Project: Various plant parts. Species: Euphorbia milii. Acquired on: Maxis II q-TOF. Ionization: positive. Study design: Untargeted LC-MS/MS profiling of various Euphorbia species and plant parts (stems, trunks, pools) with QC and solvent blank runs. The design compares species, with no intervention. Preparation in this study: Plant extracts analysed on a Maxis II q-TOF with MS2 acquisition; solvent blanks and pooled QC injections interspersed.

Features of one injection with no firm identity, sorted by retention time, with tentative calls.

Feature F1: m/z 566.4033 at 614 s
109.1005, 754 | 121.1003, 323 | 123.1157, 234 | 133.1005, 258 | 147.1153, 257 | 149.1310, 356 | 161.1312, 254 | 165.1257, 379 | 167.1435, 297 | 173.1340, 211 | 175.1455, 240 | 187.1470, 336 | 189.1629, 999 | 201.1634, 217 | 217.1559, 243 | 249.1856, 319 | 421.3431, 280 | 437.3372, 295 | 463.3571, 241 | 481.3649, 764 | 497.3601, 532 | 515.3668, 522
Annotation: Tentative composition C32H56NO7+.
Peak formulas, by exact mass: 109.1005 C8H13+; 123.1157 C9H15+; 147.1153 C11H15+; 165.1257 C11H17O+; 167.1435 C11H19O+; 173.1340 C13H17+; 187.1470 C14H19+; 189.1629 C14H21+; 201.1634 C15H21+; 217.1559 C15H21O+; 249.1856 C16H25O2+; 421.3431 C30H45O+ (loss of C2H11NO6); 437.3372 C30H45O2+ (loss of C2H11NO5); 463.3571 C25H51O7+ (loss of C7H5N)

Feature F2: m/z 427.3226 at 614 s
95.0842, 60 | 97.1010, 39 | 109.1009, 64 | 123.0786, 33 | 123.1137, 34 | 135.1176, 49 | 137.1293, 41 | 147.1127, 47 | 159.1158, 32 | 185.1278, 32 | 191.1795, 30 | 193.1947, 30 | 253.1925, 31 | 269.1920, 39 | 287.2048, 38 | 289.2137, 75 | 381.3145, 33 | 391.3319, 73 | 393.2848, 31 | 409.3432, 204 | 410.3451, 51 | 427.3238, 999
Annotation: Tentative composition C28H43O3+. The call may need more than this one scan.

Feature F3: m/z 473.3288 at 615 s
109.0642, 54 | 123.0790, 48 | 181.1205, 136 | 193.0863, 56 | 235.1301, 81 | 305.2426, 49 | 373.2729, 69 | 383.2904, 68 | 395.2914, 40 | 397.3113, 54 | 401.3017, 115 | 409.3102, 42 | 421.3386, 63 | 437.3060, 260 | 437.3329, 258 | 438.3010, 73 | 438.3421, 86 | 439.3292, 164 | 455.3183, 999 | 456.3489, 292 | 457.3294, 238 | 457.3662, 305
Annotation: Tentative composition C29H45O5+. A better scan would help confirm this.
Ranked candidates for C29H44O5 [M+H]+: COc1cc(C)c(OC)c(CC=C(C)CC(=O)CC2(C)CCCC2(C)C(=O)CCC(C)(C)O)c1 (0.07); COc1cc(C)c(OC)c(CC=C(C)CC(O)CC2(C)CC3C(O)C4OC4CC2(C)C3(C)C)c1 (0.03); none of these (0.90)
Peak formulas, by exact mass: 109.0642 C7H9O+; 123.0790 C8H11O+; 181.1205 C11H17O2+; 193.0863 C11H13O3+; 235.1301 C14H19O3+; 373.2729 C24H37O3+ (loss of C5H8O2); 383.2904 C26H39O2+ (loss of C3H6O3); 395.2914 C27H39O2+ (loss of C2H6O3); 397.3113 C27H41O2+ (loss of C2H4O3); 401.3017 C26H41O3+ (loss of C3H4O2); 409.3102 C28H41O2+ (loss of CH2O2 + H2O); 437.3060 C29H41O3+ (loss of 2 H2O); 455.3183 C29H43O4+ (loss of H2O)

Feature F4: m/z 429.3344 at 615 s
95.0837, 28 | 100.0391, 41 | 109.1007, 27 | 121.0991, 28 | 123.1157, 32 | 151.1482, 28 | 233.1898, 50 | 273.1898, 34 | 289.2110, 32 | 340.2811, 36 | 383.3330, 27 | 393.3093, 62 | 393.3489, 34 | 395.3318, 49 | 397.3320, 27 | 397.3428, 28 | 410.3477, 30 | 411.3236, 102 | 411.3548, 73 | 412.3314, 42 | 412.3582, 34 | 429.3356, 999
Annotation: Tentative composition C28H45O3+.

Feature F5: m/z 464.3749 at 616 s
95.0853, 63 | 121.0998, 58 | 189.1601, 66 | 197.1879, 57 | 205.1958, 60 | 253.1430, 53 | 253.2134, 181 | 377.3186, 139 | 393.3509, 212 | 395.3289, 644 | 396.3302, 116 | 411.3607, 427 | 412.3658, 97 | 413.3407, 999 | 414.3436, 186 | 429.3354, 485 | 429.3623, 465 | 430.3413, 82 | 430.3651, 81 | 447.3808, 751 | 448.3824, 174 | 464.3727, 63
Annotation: Tentative composition C28H50NO4+.

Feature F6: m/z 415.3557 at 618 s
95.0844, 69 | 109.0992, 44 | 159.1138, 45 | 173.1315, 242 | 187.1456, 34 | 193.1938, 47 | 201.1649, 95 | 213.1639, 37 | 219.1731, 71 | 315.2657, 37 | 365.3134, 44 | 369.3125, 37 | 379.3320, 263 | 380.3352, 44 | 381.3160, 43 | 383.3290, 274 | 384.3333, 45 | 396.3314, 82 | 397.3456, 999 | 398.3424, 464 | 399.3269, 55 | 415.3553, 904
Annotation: Tentative composition C28H47O2+. This ion alone may not settle the call.
Peak formulas, by exact mass: 95.0844 C7H11+; 109.0992 C8H13+; 173.1315 C13H17+; 193.1938 C14H25+; 201.1649 C15H21+; 219.1731 C15H23O+ (loss of C13H24O); 379.3320 C28H43+ (loss of 2 H2O); 381.3160 C27H41O+ (loss of CH6O); 383.3290 C27H43O+ (loss of CH4O); 397.3456 C28H45O+ (loss of H2O); 399.3269 C27H43O2+ (loss of CH4); 415.3553 C28H47O2+ (precursor)

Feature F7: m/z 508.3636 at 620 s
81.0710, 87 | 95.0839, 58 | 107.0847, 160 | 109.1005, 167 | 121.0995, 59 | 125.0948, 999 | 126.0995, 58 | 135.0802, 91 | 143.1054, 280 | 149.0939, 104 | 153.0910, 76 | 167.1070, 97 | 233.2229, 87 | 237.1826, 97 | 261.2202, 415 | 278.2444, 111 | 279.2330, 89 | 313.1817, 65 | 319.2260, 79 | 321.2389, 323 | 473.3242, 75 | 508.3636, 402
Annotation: Ranked ion formulas (unconfirmed): C29H50NO6+, score 0.81. If C29H50NO6+: fragments: 473.3242 C29H45O5+, 321.2389 C20H33O3+, 319.2260 C20H31O3+, 279.2330 C18H31O2+, 278.2444 C18H32NO+, 261.2202 C18H29O+, 237.1826 C15H25O2+, 167.1070 C10H15O2+, 153.0910 C9H13O2+, 149.0939 C10H13O+, 143.1054 C8H15O2+, 135.0802 C9H11O+, 125.0948 C8H13O+, 109.1005 C8H13+, 107.0847 C8H11+, 95.0839 C7H11+, 81.0710 C6H9+.

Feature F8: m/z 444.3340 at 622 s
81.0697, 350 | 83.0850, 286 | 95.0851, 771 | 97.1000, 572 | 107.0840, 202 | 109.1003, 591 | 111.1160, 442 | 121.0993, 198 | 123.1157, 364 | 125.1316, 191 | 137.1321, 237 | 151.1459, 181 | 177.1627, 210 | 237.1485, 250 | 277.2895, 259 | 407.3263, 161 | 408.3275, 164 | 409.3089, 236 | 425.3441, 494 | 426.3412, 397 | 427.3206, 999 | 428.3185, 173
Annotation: Tentative composition C24H46NO6+. The call may need more than this one scan.
Peak formulas, by exact mass: 81.0697 C6H9+; 83.0850 C6H11+; 95.0851 C7H11+; 97.1000 C7H13+; 107.0840 C8H11+; 109.1003 C8H13+; 111.1160 C8H15+; 123.1157 C9H15+; 125.1316 C9H17+; 137.1321 C10H17+; 151.1459 C11H19+; 177.1627 C13H21+; 237.1485 C14H21O3+; 277.2895 C20H37+ (loss of C4H9NO6)

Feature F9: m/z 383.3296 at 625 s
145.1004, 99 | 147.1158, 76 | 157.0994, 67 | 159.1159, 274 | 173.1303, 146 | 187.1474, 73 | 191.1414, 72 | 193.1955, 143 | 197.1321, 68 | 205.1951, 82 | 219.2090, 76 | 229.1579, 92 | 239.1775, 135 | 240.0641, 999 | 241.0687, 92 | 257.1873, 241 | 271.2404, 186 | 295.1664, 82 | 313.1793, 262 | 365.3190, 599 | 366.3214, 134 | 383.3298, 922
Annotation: Tentative composition C27H43O+.
Ranked candidates: 7-dehydrodesmosterol, CC(C)=CCCC(C)C1CCC2C3=CC=C4CC(O)CCC4(C)C3CCC21C as [M+H]+ (0.09); alfacalcidol, C=C1C(=CC=C2CCCC3(C)C2CCC3C(C)CCCC(C)C)CC(O)CC1O as [M+H-H2O]+ (0.03); none of these (0.88)
Peak formulas, by exact mass: 145.1004 C11H13+; 147.1158 C11H15+; 157.0994 C12H13+; 159.1159 C12H15+; 173.1303 C13H17+; 187.1474 C14H19+ (loss of C13H24O); 191.1414 C13H19O+ (loss of C14H24); 193.1955 C14H25+ (loss of C13H18O); 197.1321 C15H17+ (loss of C12H26O); 205.1951 C15H25+ (loss of C12H18O); 219.2090 C16H27+ (loss of C11H16O); 229.1579 C16H21O+ (loss of C11H22); 239.1775 C18H23+ (loss of C9H20O); 257.1873 C18H25O+ (loss of C9H18); 271.2404 C20H31+ (loss of C7H12O); 365.3190 C27H41+ (loss of H2O); 383.3298 C27H43O+ (precursor)

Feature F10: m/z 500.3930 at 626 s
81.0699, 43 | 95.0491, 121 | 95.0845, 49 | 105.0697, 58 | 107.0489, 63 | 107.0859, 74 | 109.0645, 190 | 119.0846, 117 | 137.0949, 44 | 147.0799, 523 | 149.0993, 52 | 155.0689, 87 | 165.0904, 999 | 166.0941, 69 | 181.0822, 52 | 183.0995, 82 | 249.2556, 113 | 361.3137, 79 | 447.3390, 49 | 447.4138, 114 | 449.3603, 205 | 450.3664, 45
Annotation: Fragments with one fitting formula: 107.0859 C8H11+.

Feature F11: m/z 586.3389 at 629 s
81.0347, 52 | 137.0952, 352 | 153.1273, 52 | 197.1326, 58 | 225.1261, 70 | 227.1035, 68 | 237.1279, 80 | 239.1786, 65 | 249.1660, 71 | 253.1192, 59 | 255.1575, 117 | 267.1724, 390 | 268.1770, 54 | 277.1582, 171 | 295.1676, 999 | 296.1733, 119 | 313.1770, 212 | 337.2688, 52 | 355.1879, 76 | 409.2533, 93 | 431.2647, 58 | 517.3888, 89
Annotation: Ranked ion formulas (unconfirmed): C33H48NO8+, score 0.12.

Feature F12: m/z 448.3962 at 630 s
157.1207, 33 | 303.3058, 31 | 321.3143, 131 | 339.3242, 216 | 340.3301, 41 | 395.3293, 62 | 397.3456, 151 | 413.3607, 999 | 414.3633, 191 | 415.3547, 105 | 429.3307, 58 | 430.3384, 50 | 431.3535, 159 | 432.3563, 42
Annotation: Probably MG 22:0;O, C25H50O5, as [M+NH4]+.
Peak formulas, by exact mass: 321.3143 C22H41O+ (loss of C3H13NO4); 339.3242 C22H43O2+ (loss of C3H11NO3); 413.3607 C25H49O4+ (loss of H2O + NH3)

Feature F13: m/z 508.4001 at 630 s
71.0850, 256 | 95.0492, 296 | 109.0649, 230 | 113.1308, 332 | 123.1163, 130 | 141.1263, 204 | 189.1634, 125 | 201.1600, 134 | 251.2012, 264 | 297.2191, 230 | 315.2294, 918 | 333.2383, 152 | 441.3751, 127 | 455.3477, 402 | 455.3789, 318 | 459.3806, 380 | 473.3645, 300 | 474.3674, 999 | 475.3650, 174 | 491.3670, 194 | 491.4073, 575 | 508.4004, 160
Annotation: Tentative composition C30H54NO5+.
Peak formulas, by exact mass: 71.0850 C5H11+; 95.0492 C6H7O+; 109.0649 C7H9O+; 113.1308 C8H17+; 123.1163 C9H15+; 141.1263 C9H17O+; 189.1634 C14H21+; 251.2012 C16H27O2+; 333.2383 C21H33O3+ (loss of C9H21NO2); 455.3477 C30H47O3+ (loss of 2 H2O + NH3); 473.3645 C30H49O4+ (loss of H2O + NH3); 491.3670 C30H51O5+ (loss of NH3); 508.4004 C30H54NO5+ (precursor)

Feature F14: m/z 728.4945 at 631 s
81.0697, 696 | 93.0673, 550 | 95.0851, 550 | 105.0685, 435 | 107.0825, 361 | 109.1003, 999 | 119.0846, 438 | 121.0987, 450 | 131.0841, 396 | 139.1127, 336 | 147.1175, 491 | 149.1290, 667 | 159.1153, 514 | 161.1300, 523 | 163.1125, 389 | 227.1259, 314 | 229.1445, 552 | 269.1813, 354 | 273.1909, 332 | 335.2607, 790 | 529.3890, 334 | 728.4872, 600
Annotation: No annotation.

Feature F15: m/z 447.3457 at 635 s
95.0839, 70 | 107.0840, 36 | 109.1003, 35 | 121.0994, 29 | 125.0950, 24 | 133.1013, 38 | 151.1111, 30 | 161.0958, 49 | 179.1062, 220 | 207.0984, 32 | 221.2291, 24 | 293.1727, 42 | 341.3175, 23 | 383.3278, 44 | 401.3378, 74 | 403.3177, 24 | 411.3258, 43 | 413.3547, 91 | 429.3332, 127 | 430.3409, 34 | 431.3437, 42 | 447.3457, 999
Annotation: Likely formula C28H46O4 ([M+H]+, ion C28H47O4+).
Ranked candidates for C28H46O4 [M+H]+: CC(C)C(C)CCC(C)C1CCC(C2=CC(O)C3CC(O)CCC3(C)C2=O)C1(C)CC=O (0.42); CC(C)CCCC(C)C1CCC2C3=C(CCC21C)C1(C)CCC(O)CC1(CCO)C(=O)O3 (0.04); none of these (0.54)
Peak formulas, by exact mass: 95.0839 C7H11+; 107.0840 C8H11+; 109.1003 C8H13+; 125.0950 C8H13O+; 151.1111 C10H15O+; 161.0958 C11H13O+; 179.1062 C11H15O2+; 293.1727 C17H25O4+ (loss of C11H22); 341.3175 C25H41+ (loss of C3H6O4); 383.3278 C27H43O+ (loss of CH2O2 + H2O); 401.3378 C27H45O2+ (loss of CH2O2); 403.3177 C26H43O3+ (loss of C2H4O); 411.3258 C28H43O2+ (loss of 2 H2O); 429.3332 C28H45O3+ (loss of H2O); 447.3457 C28H47O4+ (precursor)
